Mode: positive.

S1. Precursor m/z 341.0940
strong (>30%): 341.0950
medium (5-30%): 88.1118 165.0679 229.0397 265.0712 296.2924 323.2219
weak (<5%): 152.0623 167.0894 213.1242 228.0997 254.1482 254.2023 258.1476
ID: Low-mass fragments fit 88.1118 C5H14N+. Elutes at 178 s.

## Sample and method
Species: Rattus norvegicus
Sample: treatment: untrained control; method: RP LC-QTOF; time: 4 week of age; sex: Male; material: plasma; strain: low capacity runner (LCR)
Project: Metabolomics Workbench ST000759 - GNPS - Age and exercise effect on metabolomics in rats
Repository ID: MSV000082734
